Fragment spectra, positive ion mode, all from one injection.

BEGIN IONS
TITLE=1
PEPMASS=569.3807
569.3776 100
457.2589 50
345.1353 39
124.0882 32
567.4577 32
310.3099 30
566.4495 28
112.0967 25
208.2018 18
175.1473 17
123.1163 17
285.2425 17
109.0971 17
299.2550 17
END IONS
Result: Ion formula C33H54NaO6+; adduct and structure open. This ion alone may not settle the call. Much of the strong signal is not assigned to this ion. Observed at 9.9 min.

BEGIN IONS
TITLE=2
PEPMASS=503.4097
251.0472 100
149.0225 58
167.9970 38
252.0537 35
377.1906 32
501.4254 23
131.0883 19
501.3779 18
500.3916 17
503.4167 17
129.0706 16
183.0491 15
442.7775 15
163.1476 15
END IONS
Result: Best ion formula, uncertain: C32H55O4+. Observed at 9.9 min.

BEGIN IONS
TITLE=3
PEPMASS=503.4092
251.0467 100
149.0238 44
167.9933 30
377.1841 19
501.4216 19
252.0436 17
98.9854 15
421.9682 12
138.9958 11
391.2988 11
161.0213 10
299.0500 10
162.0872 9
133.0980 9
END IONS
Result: Best ion formula, uncertain: C32H55O4+. Observed at 9.9 min.

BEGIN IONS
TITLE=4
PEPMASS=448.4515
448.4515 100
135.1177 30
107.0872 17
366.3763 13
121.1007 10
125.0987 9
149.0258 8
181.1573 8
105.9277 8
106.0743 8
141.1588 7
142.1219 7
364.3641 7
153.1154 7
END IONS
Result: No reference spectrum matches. Formula: undetermined. Low-mass fragments fit 135.1177 C10H15+. Observed at 10.0 min.

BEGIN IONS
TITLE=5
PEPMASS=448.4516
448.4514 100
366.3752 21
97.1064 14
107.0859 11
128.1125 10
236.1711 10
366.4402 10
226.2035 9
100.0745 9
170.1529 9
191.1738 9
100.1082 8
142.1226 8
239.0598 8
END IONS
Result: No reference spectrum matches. Formula: undetermined. Low-mass fragments fit 107.0859 C8H11+. Observed at 10.0 min.

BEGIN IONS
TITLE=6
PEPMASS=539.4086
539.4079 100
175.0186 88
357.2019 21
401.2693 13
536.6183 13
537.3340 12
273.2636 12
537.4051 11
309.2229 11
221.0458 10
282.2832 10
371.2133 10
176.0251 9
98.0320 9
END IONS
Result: Best ion formula, uncertain: C33H56NaO4+. This ion alone may not settle the call. Observed at 10.0 min.

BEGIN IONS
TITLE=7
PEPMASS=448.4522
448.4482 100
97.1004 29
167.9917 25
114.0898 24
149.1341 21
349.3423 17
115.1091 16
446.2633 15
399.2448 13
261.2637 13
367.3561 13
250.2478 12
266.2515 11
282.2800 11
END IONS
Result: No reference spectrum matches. Formula: undetermined. Low-mass fragments fit 97.1004 C7H13+. Observed at 10.1 min.

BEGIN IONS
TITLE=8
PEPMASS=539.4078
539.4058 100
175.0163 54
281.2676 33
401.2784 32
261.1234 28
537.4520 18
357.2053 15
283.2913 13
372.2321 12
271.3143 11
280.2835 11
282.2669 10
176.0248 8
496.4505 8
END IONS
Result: Best ion formula, uncertain: C33H56NaO4+. This ion alone may not settle the call. Observed at 10.1 min.

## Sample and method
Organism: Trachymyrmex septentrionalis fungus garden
Acquired on: maXis
Extract: dichloromethane-methanol 2:1
Material: fungus garden
Latitude and longitude as deposited: 33.01 N, 81.90 W
Method: reverse phase C18, ESI positive, maXis Q-TOF
Title: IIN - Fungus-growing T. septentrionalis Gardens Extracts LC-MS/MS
